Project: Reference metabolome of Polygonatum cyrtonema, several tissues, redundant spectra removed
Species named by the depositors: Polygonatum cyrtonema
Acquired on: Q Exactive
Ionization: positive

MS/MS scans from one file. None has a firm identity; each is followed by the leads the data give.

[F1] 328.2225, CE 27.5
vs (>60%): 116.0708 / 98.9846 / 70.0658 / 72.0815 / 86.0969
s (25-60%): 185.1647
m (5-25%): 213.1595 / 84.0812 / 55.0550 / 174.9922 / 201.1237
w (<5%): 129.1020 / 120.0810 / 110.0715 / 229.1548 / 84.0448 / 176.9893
[M+H]+ of C16H29N3O4; a weak lead is Leu-Val-Pro, CC(C)CC(N)C(=O)NC(C(=O)N1CCCC1C(=O)O)C(C)C or something close to it. Class: Carboxylic acids and derivatives.
Peak formulas, by exact mass: 55.0550 C4H7+ | 70.0658 C4H8N+ | 72.0815 C4H10N+ | 84.0812 C5H10N+ | 86.0969 C5H12N+ | 116.0708 C5H10NO2+ | 120.0810 C8H10N+ | 129.1020 C6H13N2O+ | 185.1647 C10H21N2O+ | 201.1237 C9H17N2O3+ | 213.1595 C11H21N2O2+
Ranked candidates for C16H29N3O4 [M+H]+: Val-Ile-Pro, CCC(C)C(NC(=O)C(N)C(C)C)C(=O)N1CCCC1C(=O)O (0.05) | Val-Leu-Pro, CC(C)CC(NC(=O)C(N)C(C)C)C(=O)N1CCCC1C(=O)O (0.05) | Ile-Val-Pro, CCC(C)C(N)C(=O)NC(C(=O)N1CCCC1C(=O)O)C(C)C (0.04) | Leu-Val-Pro, CC(C)CC(N)C(=O)NC(C(=O)N1CCCC1C(=O)O)C(C)C (0.03) | something else (0.83)

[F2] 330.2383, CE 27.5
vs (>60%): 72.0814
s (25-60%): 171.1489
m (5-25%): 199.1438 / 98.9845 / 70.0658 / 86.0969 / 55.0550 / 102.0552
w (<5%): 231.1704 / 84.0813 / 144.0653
Likely formula C16H31N3O4 ([M+H]+, ion C16H32N3O4+).
Peak formulas, by exact mass: 55.0550 C4H7+ | 70.0658 C4H8N+ | 72.0814 C4H10N+ | 86.0969 C5H12N+ | 102.0552 C4H8NO2+ | 171.1489 C9H19N2O+ | 199.1438 C10H19N2O2+ | 231.1704 C11H23N2O3+
Ranked candidates for C16H31N3O4 [M+H]+: Val-Val-Leu, CC(C)CC(NC(=O)C(NC(=O)C(N)C(C)C)C(C)C)C(=O)O (0.29) | Val-Val-Ile, CCC(C)C(NC(=O)C(NC(=O)C(N)C(C)C)C(C)C)C(=O)O (0.18) | something else (0.53)

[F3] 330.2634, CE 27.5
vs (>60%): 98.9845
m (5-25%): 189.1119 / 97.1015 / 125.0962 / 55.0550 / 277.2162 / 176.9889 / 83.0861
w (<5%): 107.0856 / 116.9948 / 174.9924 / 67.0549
Likely formula C18H32O4 ([M+NH4]+, ion C18H36NO4+). Some main peaks are unassigned, so the spectrum may be mixed.

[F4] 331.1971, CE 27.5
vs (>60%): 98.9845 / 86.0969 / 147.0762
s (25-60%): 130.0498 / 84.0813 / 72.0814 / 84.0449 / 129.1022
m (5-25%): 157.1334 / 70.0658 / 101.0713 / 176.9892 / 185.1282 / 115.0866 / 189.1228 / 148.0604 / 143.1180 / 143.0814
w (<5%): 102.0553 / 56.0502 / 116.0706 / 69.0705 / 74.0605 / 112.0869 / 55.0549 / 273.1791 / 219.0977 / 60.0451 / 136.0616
Likely formula C14H26N4O5 ([M+H]+, ion C14H27N4O5+). Class: Polypeptides.
Peak formulas, by exact mass: 56.0502 C3H6N+ | 70.0658 C4H8N+ | 72.0814 C4H10N+ | 84.0449 C4H6NO+ | 84.0813 C5H10N+ | 86.0969 C5H12N+ | 101.0713 C4H9N2O+ | 102.0553 C4H8NO2+ | 115.0866 C5H11N2O+ | 116.0706 C5H10NO2+ | 129.1022 C6H13N2O+ | 130.0498 C5H8NO3+ | 143.0814 C6H11N2O2+ | 143.1180 C7H15N2O+ | 147.0762 C5H11N2O3+ | 148.0604 C5H10NO4+ | 157.1334 C8H17N2O+ | 185.1282 C9H17N2O2+ | 189.1228 C8H17N2O3+
Ranked candidates for C14H26N4O5 [M+H]+: Ala-Leu-Gln, CC(C)CC(NC(=O)C(C)N)C(=O)NC(CCC(N)=O)C(=O)O (0.25) | Ala-Ile-Gln, CCC(C)C(NC(=O)C(C)N)C(=O)NC(CCC(N)=O)C(=O)O (0.11) | something else (0.64)

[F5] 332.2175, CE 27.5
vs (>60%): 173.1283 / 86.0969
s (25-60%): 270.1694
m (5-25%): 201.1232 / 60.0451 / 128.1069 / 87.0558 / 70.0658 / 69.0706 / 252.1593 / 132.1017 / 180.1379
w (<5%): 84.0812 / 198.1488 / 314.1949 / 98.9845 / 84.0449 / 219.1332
[M+H]+ of C15H29N3O5; a weak lead is Ser-Ile-Leu, CCC(C)C(NC(=O)C(N)CO)C(=O)NC(CC(C)C)C(=O)O or something close to it. Class: Carboxylic acids and derivatives.
Peak formulas, by exact mass: 60.0451 C2H6NO+ | 69.0706 C5H9+ | 70.0658 C4H8N+ | 84.0812 C5H10N+ | 86.0969 C5H12N+ | 87.0558 C3H7N2O+ | 128.1069 C7H14NO+ | 132.1017 C6H14NO2+ | 173.1283 C8H17N2O2+ | 180.1379 C11H18NO+ | 198.1488 C11H20NO2+ | 201.1232 C9H17N2O3+ | 252.1593 C14H22NO3+ | 270.1694 C14H24NO4+
Ranked candidates for C15H29N3O5 [M+H]+: Ser-Ile-Ile, CCC(C)C(NC(=O)C(NC(=O)C(N)CO)C(C)CC)C(=O)O (0.16) | Ser-Ile-Leu, CCC(C)C(NC(=O)C(N)CO)C(=O)NC(CC(C)C)C(=O)O (0.10) | Ser-Leu-Leu, CC(C)CC(NC(=O)C(CC(C)C)NC(=O)C(N)CO)C(=O)O (0.04) | Ser-Leu-Ile, CCC(C)C(NC(=O)C(CC(C)C)NC(=O)C(N)CO)C(=O)O (0.04) | something else (0.66)

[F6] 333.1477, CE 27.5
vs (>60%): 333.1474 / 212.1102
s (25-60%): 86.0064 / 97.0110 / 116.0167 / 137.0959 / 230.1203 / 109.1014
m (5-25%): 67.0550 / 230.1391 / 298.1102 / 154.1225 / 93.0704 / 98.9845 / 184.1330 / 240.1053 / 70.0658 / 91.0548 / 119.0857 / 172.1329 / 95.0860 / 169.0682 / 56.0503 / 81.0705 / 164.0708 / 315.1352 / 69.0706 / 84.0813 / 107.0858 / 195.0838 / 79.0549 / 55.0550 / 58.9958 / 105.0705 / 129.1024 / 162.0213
Ion formula probably C14H25N2O5S+.
Peak formulas, by exact mass: 55.0550 C4H7+ | 56.0503 C3H6N+ | 58.9958 C2H3S+ | 67.0550 C5H7+ | 69.0706 C5H9+ | 70.0658 C4H8N+ | 79.0549 C6H7+ | 81.0705 C6H9+ | 84.0813 C5H10N+ | 86.0064 C3H4NS+ | 91.0548 C7H7+ | 93.0704 C7H9+ | 95.0860 C7H11+ | 97.0110 C5H5S+ | 105.0705 C8H9+ | 107.0858 C8H11+ | 109.1014 C8H13+ | 116.0167 C4H6NOS+ | 119.0857 C9H11+ | 129.1024 C6H13N2O+ | 137.0959 C9H13O+ | 154.1225 C9H16NO+ | 164.0708 C9H10NO2+ | 169.0682 C9H13OS+ | 172.1329 C9H18NO2+ | 184.1330 C10H18NO2+ | 195.0838 C11H15OS+ | 212.1102 C11H18NOS+ | 230.1203 C11H20NO2S+ | 230.1391 C11H20NO4+ | 240.1053 C12H18NO2S+ | 298.1102 C14H20NO4S+ | 333.1474 precursor

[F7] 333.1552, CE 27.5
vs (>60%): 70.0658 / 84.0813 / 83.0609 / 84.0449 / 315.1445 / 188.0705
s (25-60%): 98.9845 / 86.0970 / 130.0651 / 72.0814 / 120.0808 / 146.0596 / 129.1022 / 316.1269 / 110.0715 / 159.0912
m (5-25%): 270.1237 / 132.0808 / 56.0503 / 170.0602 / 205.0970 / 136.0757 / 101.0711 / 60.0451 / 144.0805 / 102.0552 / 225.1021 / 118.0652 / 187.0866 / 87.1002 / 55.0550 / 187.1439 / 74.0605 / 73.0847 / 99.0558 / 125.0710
[M+H]+ of C16H20N4O4; a weak lead is Glutaminyl-tryptophan, NC(=O)CCC(N)C(=O)NC(Cc1c[nH]c2ccccc12)C(=O)O or something close to it. Class: Carboxylic acids and derivatives.
Peak formulas, by exact mass: 55.0550 C4H7+ | 56.0503 C3H6N+ | 60.0451 C2H6NO+ | 70.0658 C4H8N+ | 72.0814 C4H10N+ | 74.0605 C3H8NO+ | 83.0609 C4H7N2+ | 84.0449 C4H6NO+ | 84.0813 C5H10N+ | 86.0970 C5H12N+ | 99.0558 C4H7N2O+ | 101.0711 C4H9N2O+ | 102.0552 C4H8NO2+ | 110.0715 C5H8N3+ | 118.0652 C8H8N+ | 120.0808 C8H10N+ | 125.0710 C6H9N2O+ | 129.1022 C6H13N2O+ | 130.0651 C9H8N+ | 132.0808 C9H10N+ | 136.0757 C8H10NO+ | 144.0805 C10H10N+ | 146.0596 C9H8NO+ | 159.0912 C10H11N2+ | 170.0602 C11H8NO+ | 187.0866 C11H11N2O+ | 188.0705 C11H10NO2+ | 205.0970 C11H13N2O2+ | 225.1021 C14H13N2O+ | 270.1237 C15H16N3O2+ | 315.1445 C16H19N4O3+
Ranked candidates for C16H20N4O4 [M+H]+: Glutaminyl-tryptophan, NC(=O)CCC(N)C(=O)NC(Cc1c[nH]c2ccccc12)C(=O)O (0.67) | NC(=O)C(N)CCC(=O)NC(Cc1c[nH]c2ccccc12)C(=O)O (0.04) | something else (0.29)

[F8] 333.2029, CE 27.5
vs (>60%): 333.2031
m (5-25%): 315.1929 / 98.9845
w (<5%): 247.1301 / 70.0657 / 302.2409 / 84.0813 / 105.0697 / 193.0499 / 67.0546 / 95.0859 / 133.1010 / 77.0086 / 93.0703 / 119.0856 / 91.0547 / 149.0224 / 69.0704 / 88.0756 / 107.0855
Losses from the precursor: H2O to 315.1929. Low-mass fragments fit 133.1010 C10H13+, 119.0856 C9H11+, 107.0855 C8H11+, 105.0697 C8H9+, 95.0859 C7H11+, 93.0703 C7H9+, 91.0547 C7H7+, 88.0756 C4H10NO+, 84.0813 C5H10N+, 70.0657 C4H8N+, 69.0704 C5H9+, 67.0546 C5H7+. Commonly read as 84.0813 (lysine or pipecolate immonium), 70.0657 (proline immonium), though other structures fit. No formula scored well. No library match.

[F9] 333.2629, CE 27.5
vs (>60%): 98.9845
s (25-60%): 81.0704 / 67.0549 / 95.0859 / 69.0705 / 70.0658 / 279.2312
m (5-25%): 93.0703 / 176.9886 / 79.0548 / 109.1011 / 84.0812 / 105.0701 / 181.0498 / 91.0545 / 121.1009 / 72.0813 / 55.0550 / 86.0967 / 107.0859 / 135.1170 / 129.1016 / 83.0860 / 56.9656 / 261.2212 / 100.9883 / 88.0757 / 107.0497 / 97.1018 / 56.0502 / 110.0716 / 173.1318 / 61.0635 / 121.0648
Losses from the precursor: 3 H2O to 279.2312. Low-mass fragments fit 135.1170 C10H15+, 121.1009 C9H13+, 121.0648 C8H9O+, 110.0716 C5H8N3+, 109.1011 C8H13+, 107.0859 C8H11+, 107.0497 C7H7O+, 105.0701 C8H9+, 97.1018 C7H13+, 95.0859 C7H11+, 93.0703 C7H9+, 91.0545 C7H7+, 88.0757 C4H10NO+, 86.0967 C5H12N+, 84.0812 C5H10N+, 83.0860 C6H11+, 81.0704 C6H9+, 79.0548 C6H7+, 72.0813 C4H10N+, 70.0658 C4H8N+, 69.0705 C5H9+, 67.0549 C5H7+. Commonly read as 84.0812 (lysine or pipecolate immonium), 70.0658 (proline immonium), though other structures fit. No formula scored well. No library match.

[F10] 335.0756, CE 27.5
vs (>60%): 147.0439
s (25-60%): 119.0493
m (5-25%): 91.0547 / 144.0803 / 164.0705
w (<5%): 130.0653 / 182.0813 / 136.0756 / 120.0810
Ion formula probably C16H15O8+.
Peak formulas, by exact mass: 91.0547 C7H7+ | 119.0493 C8H7O+ | 147.0439 C9H7O2+

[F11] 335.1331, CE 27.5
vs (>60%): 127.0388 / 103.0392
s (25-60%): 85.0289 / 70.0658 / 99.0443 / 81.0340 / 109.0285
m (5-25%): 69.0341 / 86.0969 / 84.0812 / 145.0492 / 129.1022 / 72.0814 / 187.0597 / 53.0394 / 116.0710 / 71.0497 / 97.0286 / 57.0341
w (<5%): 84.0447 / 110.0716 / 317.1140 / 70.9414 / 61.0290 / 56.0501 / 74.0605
Low-mass fragments fit 129.1022 C6H13N2O+, 127.0388 C6H7O3+, 116.0710 C5H10NO2+, 109.0285 C6H5O2+, 103.0392 C4H7O3+, 99.0443 C5H7O2+, 97.0286 C5H5O2+, 86.0969 C5H12N+, 85.0289 C4H5O2+, 84.0812 C5H10N+, 81.0340 C5H5O+, 72.0814 C4H10N+, 71.0497 C4H7O+, 70.0658 C4H8N+, 69.0341 C4H5O+, 57.0341 C3H5O+. Commonly read as 86.0969 (leucine or isoleucine immonium), 84.0812 (lysine or pipecolate immonium), 70.0658 (proline immonium), though other structures fit. No formula scored well. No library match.

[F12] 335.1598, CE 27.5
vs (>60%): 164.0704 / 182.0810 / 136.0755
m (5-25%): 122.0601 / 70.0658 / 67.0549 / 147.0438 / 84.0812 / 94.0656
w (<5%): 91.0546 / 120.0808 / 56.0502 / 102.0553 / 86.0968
Ion formula probably C17H23N2O5+. This spectrum alone may not be enough to confirm it.
Peak formulas, by exact mass: 67.0549 C5H7+ | 70.0658 C4H8N+ | 84.0812 C5H10N+ | 94.0656 C6H8N+ | 122.0601 C7H8NO+ | 136.0755 C8H10NO+ | 147.0438 C9H7O2+ | 164.0704 C9H10NO2+ | 182.0810 C9H12NO3+
Ranked candidates for C17H22N2O5 [M+H]+: COC(=O)C(Cc1ccccc1)NC(=O)N1CCCC1C(=O)OC (0.14) | something else (0.86)

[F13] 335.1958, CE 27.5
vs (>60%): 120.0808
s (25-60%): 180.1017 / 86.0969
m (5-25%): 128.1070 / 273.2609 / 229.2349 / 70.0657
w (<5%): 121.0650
[M+H]+ of C18H26N2O4; a weak lead is COC(=O)C(Cc1ccccc1)NC(=O)C(CC(C)C)NC(C)=O or something close to it. Class: Carboxylic acids and derivatives.
Peak formulas, by exact mass: 70.0657 C4H8N+ | 86.0969 C5H12N+ | 120.0808 C8H10N+ | 128.1070 C7H14NO+ | 180.1017 C10H14NO2+
Ranked candidates for C18H26N2O4 [M+H]+: COC(=O)C(Cc1ccccc1)NC(=O)C(CC(C)C)NC(C)=O (0.61) | something else (0.39)

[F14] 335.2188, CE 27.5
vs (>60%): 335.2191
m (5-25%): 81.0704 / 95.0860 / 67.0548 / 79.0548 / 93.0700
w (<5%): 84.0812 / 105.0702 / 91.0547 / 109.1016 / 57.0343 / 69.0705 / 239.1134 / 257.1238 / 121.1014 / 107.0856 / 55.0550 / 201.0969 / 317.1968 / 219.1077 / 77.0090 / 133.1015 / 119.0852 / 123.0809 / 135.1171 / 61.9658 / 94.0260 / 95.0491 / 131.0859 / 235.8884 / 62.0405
Low-mass fragments fit 135.1171 C10H15+, 133.1015 C10H13+, 131.0859 C10H11+, 123.0809 C8H11O+, 121.1014 C9H13+, 119.0852 C9H11+, 109.1016 C8H13+, 107.0856 C8H11+, 105.0702 C8H9+, 95.0860 C7H11+, 95.0491 C6H7O+, 93.0700 C7H9+, 91.0547 C7H7+, 84.0812 C5H10N+, 81.0704 C6H9+, 79.0548 C6H7+, 69.0705 C5H9+, 67.0548 C5H7+. Commonly read as 91.0547 (benzyl or tropylium), 84.0812 (lysine or pipecolate immonium), though other structures fit. No formula scored well. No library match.

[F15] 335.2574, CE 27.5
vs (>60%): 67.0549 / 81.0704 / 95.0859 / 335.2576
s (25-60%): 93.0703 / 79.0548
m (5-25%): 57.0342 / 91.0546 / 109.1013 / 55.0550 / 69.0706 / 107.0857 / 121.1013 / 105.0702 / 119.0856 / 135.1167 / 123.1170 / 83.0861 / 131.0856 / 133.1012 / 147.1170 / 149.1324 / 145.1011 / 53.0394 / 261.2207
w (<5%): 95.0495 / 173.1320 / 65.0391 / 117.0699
Tentatively the lipid MG 18:3 (C21H36O4, [M+H-H2O]+).
Peak formulas, by exact mass: 53.0394 C4H5+ | 55.0550 C4H7+ | 57.0342 C3H5O+ | 67.0549 C5H7+ | 69.0706 C5H9+ | 79.0548 C6H7+ | 81.0704 C6H9+ | 83.0861 C6H11+ | 91.0546 C7H7+ | 93.0703 C7H9+ | 95.0495 C6H7O+ | 95.0859 C7H11+ | 105.0702 C8H9+ | 107.0857 C8H11+ | 109.1013 C8H13+ | 119.0856 C9H11+ | 121.1013 C9H13+ | 123.1170 C9H15+ | 131.0856 C10H11+ | 133.1012 C10H13+ | 135.1167 C10H15+ | 145.1011 C11H13+ | 147.1170 C11H15+ | 149.1324 C11H17+ | 173.1320 C13H17+ | 261.2207 C18H29O+ | 335.2576 precursor

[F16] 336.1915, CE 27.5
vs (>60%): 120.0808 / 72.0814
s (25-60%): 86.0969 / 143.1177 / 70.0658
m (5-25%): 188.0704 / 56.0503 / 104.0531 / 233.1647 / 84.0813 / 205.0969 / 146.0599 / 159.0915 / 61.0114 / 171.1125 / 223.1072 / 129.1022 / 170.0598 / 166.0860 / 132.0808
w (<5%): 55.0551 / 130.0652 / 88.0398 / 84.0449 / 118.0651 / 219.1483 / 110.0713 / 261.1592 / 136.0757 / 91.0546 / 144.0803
Tentative formulas, best first: C17H26N3O4+ (86% of fragment height). If right, neutral C17H25N3O4, [M+H]+. Under C17H26N3O4+: peaks explained: 233.1647 C14H21N2O+, 223.1072 C11H15N2O3+, 205.0969 C11H13N2O2+, 188.0704 C11H10NO2+, 171.1125 C8H15N2O2+, 170.0598 C11H8NO+, 166.0860 C9H12NO2+, 159.0915 C10H11N2+, 146.0599 C9H8NO+, 143.1177 C7H15N2O+, 132.0808 C9H10N+, 130.0652 C9H8N+, 129.1022 C6H13N2O+, 120.0808 C8H10N+, 118.0651 C8H8N+, 88.0398 C3H6NO2+, 86.0969 C5H12N+, 84.0813 C5H10N+, 84.0449 C4H6NO+, 72.0814 C4H10N+, 70.0658 C4H8N+, 56.0503 C3H6N+, 55.0551 C4H7+. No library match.
